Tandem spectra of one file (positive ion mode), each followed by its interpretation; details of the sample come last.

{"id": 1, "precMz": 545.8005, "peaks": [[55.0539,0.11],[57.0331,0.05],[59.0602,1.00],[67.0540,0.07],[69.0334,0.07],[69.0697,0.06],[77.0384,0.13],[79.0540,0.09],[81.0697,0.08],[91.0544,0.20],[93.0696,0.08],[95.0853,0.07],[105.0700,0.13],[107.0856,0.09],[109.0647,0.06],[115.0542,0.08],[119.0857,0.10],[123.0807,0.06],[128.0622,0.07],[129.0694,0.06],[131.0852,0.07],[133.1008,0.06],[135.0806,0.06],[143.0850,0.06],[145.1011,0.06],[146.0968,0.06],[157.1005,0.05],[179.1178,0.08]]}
Fragments with one fitting formula: 146.0968 C10H12N+, 145.1011 C11H13+, 135.0806 C9H11O+, 131.0852 C10H11+, 123.0807 C8H11O+, 119.0857 C9H11+, 115.0542 C9H7+, 109.0647 C7H9O+, 107.0856 C8H11+, 105.0700 C8H9+, 95.0853 C7H11+, 93.0696 C7H9+, 91.0544 C7H7+, 81.0697 C6H9+, 79.0540 C6H7+, 77.0384 C6H5+, 69.0697 C5H9+, 69.0334 C4H5O+, 67.0540 C5H7+, 59.0602 C2H7N2+, 57.0331 C3H5O+, 55.0539 C4H7+. Elutes at 614 s.

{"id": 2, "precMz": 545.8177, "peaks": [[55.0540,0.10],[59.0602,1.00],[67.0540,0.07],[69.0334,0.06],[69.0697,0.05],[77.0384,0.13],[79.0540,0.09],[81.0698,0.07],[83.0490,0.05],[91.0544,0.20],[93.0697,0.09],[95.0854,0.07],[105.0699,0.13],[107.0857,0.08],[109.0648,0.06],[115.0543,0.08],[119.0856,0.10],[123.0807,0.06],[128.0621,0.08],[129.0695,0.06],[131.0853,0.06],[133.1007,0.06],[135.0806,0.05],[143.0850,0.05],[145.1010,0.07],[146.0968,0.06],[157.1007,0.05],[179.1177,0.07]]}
Fragments with one fitting formula: 146.0968 C10H12N+, 145.1010 C11H13+, 135.0806 C9H11O+, 131.0853 C10H11+, 129.0695 C10H9+, 123.0807 C8H11O+, 119.0856 C9H11+, 115.0543 C9H7+, 109.0648 C7H9O+, 107.0857 C8H11+, 105.0699 C8H9+, 95.0854 C7H11+, 93.0697 C7H9+, 91.0544 C7H7+, 83.0490 C5H7O+, 81.0698 C6H9+, 79.0540 C6H7+, 77.0384 C6H5+, 69.0697 C5H9+, 69.0334 C4H5O+, 67.0540 C5H7+, 59.0602 C2H7N2+, 55.0540 C4H7+. Elutes at 615 s.

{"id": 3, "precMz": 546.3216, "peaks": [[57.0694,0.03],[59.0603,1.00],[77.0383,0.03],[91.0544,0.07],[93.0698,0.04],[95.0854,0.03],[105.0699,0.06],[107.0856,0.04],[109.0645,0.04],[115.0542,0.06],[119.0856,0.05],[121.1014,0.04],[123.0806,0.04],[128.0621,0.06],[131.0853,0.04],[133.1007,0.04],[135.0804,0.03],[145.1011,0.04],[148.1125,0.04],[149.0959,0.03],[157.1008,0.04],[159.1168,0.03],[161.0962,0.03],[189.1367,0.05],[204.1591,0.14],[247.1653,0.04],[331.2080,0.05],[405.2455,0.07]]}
Fragments with one fitting formula: 115.0542 C9H7+, 105.0699 C8H9+, 91.0544 C7H7+, 59.0603 C2H7N2+. Elutes at 616 s.

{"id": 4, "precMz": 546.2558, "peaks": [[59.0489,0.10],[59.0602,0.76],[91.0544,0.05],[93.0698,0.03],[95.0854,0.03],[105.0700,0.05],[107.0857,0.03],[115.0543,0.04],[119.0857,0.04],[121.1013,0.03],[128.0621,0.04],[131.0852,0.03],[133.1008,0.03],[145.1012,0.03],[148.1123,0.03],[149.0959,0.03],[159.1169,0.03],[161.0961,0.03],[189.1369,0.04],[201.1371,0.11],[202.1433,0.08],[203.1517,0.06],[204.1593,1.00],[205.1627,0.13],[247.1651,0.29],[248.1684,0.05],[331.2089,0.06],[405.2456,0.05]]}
Fragments with one fitting formula: 91.0544 C7H7+, 59.0602 C2H7N2+, 59.0489 C3H7O+. Elutes at 617 s.

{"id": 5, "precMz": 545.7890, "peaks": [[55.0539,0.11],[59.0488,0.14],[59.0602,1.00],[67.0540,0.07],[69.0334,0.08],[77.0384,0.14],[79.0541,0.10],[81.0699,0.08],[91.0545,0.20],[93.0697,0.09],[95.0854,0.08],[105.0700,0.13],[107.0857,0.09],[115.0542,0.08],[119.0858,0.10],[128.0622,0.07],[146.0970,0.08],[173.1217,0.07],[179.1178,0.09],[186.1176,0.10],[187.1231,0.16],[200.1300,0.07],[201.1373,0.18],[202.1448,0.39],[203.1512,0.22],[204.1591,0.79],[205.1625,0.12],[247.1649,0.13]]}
Fragments with one fitting formula: 146.0970 C10H12N+, 119.0858 C9H11+, 115.0542 C9H7+, 107.0857 C8H11+, 105.0700 C8H9+, 95.0854 C7H11+, 93.0697 C7H9+, 91.0545 C7H7+, 81.0699 C6H9+, 79.0541 C6H7+, 77.0384 C6H5+, 69.0334 C4H5O+, 67.0540 C5H7+, 59.0602 C2H7N2+, 59.0488 C3H7O+, 55.0539 C4H7+. Elutes at 617 s.

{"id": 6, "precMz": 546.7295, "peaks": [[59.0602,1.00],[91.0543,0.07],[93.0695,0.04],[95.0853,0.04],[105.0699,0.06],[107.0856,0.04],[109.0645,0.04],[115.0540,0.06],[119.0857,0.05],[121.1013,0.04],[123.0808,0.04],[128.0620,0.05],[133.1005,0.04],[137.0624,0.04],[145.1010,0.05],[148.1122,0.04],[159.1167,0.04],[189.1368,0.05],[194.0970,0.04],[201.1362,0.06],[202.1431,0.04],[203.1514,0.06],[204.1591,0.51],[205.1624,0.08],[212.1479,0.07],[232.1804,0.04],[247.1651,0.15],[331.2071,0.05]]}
Fragments with one fitting formula: 119.0857 C9H11+, 115.0540 C9H7+, 105.0699 C8H9+, 91.0543 C7H7+, 59.0602 C2H7N2+. Elutes at 622 s.

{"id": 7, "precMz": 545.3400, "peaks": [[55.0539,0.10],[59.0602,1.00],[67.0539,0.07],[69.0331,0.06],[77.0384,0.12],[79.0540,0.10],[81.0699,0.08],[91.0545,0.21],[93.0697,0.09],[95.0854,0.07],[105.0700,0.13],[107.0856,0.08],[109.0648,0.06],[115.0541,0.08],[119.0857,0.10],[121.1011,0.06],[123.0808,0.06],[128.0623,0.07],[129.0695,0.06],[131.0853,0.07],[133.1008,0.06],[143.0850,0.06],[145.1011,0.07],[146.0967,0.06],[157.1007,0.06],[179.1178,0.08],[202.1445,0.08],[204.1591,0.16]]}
Fragments with one fitting formula: 146.0967 C10H12N+, 145.1011 C11H13+, 131.0853 C10H11+, 129.0695 C10H9+, 123.0808 C8H11O+, 121.1011 C9H13+, 119.0857 C9H11+, 115.0541 C9H7+, 109.0648 C7H9O+, 107.0856 C8H11+, 105.0700 C8H9+, 95.0854 C7H11+, 93.0697 C7H9+, 91.0545 C7H7+, 81.0699 C6H9+, 79.0540 C6H7+, 77.0384 C6H5+, 67.0539 C5H7+, 59.0602 C2H7N2+, 55.0539 C4H7+. Formula candidates: C31H49N2O4S+ (100% of fragment height). Elutes at 622 s.

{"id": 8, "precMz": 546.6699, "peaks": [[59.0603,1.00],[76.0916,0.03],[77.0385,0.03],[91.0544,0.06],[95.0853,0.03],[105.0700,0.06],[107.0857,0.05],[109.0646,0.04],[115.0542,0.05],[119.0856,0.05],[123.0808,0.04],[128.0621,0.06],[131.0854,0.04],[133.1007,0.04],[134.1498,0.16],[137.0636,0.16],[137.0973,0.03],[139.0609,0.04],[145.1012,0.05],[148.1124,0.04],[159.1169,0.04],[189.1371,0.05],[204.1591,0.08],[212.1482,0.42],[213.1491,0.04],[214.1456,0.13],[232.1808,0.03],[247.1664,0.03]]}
Fragments with one fitting formula: 119.0856 C9H11+, 105.0700 C8H9+, 91.0544 C7H7+, 59.0603 C2H7N2+. Elutes at 623 s.

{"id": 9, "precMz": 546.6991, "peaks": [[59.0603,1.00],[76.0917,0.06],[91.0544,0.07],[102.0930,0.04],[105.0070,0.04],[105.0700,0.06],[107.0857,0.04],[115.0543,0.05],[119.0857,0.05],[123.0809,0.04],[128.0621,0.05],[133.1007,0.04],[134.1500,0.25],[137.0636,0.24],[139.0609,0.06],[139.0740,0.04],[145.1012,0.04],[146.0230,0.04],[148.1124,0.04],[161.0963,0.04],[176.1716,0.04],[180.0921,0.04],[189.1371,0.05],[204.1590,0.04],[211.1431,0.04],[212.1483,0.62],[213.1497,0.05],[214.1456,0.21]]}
Fragments with one fitting formula: 105.0700 C8H9+, 91.0544 C7H7+, 59.0603 C2H7N2+. Elutes at 624 s.

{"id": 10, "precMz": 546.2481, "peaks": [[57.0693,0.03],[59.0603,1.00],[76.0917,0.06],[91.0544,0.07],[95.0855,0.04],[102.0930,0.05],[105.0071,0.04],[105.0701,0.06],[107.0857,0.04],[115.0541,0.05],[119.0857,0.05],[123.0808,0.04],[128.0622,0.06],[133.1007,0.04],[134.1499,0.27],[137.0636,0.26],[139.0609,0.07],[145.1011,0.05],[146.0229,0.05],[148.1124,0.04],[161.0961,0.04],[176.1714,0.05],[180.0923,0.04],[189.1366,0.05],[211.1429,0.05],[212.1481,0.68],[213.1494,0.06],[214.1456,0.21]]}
Fragments with one fitting formula: 105.0701 C8H9+, 91.0544 C7H7+, 59.0603 C2H7N2+. Elutes at 625 s.

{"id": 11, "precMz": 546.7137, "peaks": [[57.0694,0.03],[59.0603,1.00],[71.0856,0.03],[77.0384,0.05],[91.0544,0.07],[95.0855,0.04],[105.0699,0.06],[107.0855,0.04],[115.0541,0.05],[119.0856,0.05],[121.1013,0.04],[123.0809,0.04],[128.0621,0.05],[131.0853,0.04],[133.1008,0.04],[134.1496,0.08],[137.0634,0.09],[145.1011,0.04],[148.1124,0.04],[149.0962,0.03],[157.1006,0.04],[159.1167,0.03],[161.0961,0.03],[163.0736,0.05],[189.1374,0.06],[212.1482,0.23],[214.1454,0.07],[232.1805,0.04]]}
Fragments with one fitting formula: 119.0856 C9H11+, 115.0541 C9H7+, 105.0699 C8H9+, 91.0544 C7H7+, 77.0384 C6H5+, 59.0603 C2H7N2+. Elutes at 627 s.

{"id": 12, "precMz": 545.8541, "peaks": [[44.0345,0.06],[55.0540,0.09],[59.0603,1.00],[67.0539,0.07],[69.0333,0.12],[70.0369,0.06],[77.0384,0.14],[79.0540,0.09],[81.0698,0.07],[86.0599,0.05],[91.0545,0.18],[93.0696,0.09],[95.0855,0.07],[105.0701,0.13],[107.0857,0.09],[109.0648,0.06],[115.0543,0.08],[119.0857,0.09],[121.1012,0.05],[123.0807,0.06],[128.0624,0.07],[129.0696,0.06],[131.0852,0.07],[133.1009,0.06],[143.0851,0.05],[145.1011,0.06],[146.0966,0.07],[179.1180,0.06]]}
Fragments with one fitting formula: 146.0966 C10H12N+, 145.1011 C11H13+, 133.1009 C10H13+, 131.0852 C10H11+, 129.0696 C10H9+, 123.0807 C8H11O+, 121.1012 C9H13+, 119.0857 C9H11+, 115.0543 C9H7+, 109.0648 C7H9O+, 107.0857 C8H11+, 105.0701 C8H9+, 95.0855 C7H11+, 93.0696 C7H9+, 91.0545 C7H7+, 86.0599 C4H8NO+, 81.0698 C6H9+, 79.0540 C6H7+, 77.0384 C6H5+, 69.0333 C4H5O+, 67.0539 C5H7+, 59.0603 C2H7N2+, 55.0540 C4H7+. Elutes at 628 s.

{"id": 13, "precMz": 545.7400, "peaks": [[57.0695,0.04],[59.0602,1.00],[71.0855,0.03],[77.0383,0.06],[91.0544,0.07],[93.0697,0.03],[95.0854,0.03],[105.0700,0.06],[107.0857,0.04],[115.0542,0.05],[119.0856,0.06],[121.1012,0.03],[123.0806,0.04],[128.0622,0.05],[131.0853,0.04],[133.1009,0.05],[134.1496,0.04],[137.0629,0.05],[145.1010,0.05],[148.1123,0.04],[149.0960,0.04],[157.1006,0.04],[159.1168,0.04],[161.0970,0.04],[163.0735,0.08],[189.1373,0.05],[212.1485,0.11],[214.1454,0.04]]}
Fragments with one fitting formula: 119.0856 C9H11+, 105.0700 C8H9+, 91.0544 C7H7+, 77.0383 C6H5+, 59.0602 C2H7N2+. Elutes at 628 s.

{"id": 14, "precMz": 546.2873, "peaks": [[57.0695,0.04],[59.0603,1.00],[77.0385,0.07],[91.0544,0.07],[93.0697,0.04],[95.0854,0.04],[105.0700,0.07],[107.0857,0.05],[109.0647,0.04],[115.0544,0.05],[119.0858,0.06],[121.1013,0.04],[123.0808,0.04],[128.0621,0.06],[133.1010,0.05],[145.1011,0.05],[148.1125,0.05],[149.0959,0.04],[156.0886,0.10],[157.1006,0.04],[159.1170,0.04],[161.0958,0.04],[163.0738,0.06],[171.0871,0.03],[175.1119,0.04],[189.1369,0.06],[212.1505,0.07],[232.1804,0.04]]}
Fragments with one fitting formula: 133.1010 C10H13+, 119.0858 C9H11+, 115.0544 C9H7+, 107.0857 C8H11+, 105.0700 C8H9+, 91.0544 C7H7+, 77.0385 C6H5+, 59.0603 C2H7N2+. Elutes at 631 s.

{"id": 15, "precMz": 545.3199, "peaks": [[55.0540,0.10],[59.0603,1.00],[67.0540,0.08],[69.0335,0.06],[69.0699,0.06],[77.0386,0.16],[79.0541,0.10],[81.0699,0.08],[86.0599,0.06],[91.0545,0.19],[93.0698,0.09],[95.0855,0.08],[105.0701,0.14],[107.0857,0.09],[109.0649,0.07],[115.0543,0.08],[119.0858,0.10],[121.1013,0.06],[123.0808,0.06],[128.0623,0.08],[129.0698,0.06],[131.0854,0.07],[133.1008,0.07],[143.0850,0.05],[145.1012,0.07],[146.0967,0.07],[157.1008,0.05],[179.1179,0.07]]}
Fragments with one fitting formula: 157.1008 C12H13+, 146.0967 C10H12N+, 145.1012 C11H13+, 133.1008 C10H13+, 131.0854 C10H11+, 129.0698 C10H9+, 123.0808 C8H11O+, 121.1013 C9H13+, 119.0858 C9H11+, 115.0543 C9H7+, 109.0649 C7H9O+, 107.0857 C8H11+, 105.0701 C8H9+, 95.0855 C7H11+, 93.0698 C7H9+, 91.0545 C7H7+, 86.0599 C4H8NO+, 81.0699 C6H9+, 79.0541 C6H7+, 77.0386 C6H5+, 69.0699 C5H9+, 69.0335 C4H5O+, 67.0540 C5H7+, 59.0603 C2H7N2+, 55.0540 C4H7+. Elutes at 631 s.

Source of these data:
Organism listed for the study: Water
This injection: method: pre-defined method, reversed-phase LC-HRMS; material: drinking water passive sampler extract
Tags: Network
